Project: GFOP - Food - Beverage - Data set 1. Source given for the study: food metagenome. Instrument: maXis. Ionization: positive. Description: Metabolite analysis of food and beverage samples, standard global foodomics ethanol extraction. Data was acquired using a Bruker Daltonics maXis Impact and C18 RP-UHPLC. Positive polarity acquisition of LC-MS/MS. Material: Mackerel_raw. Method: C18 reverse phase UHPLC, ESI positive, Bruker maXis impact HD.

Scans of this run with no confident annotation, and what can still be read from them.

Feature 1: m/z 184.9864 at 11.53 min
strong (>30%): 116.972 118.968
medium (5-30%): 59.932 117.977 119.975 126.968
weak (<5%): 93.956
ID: Likely inorganic or metal-containing ion.

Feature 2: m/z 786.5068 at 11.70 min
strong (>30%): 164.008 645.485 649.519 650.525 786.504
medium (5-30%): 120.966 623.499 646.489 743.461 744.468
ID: Losses from the precursor: C2H8NO4P to 645.485. Fragments: 743.461 C41H69NaO8P+, 649.519 C41H70NaO4+, 164.008 C2H8NNaO4P+. Ion formula probably C43H74NNaO8P+. Class: Glycerophospholipids.

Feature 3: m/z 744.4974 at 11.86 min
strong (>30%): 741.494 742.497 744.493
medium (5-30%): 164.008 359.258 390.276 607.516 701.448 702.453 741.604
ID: Ion formula probably C41H72NNaO7P+. Another ion of the same compound would help confirm this.

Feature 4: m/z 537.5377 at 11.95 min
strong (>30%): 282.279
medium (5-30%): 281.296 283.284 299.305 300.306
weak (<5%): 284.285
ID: Fragment formulas: 299.305 C18H39N2O+, 282.279 C18H36NO+. Tentatively N-[2-(hexadecanoylamino)ethyl]hexadecanamide, CCCCCCCCCCCCCCCC(=O)NCCNC(=O)CCCCCCCCCCCCCCC or a related isomer (C34H68N2O2, [M+H]+). Class: Fatty Acyls.
Ranked candidates for C34H68N2O2 [M+H]+: N-[2-(hexadecanoylamino)ethyl]hexadecanamide, CCCCCCCCCCCCCCCC(=O)NCCNC(=O)CCCCCCCCCCCCCCC (68%); none of these (32%)

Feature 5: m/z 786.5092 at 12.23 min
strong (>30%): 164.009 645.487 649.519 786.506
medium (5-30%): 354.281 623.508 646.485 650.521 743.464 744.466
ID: Ion formula probably C43H74NNaO8P+. Class: Glycerophospholipids.

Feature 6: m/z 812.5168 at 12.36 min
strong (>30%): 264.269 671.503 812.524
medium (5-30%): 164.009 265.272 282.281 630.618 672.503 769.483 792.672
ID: Ion formula probably C45H76NNaO8P+. This scan alone may not settle the call.

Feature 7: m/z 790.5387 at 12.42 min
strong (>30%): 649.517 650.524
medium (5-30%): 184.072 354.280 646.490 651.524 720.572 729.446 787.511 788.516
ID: Ion formula C45H77NO8P+; adduct and structure open.

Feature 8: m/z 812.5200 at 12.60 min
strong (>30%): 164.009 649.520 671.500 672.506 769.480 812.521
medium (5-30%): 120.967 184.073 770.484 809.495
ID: Losses from the precursor: C2H8NO4P to 671.500. Fragment formulas: 769.480 C43H71NaO8P+, 164.009 C2H8NNaO4P+. Ion formula C45H76NNaO8P+; adduct and structure open.
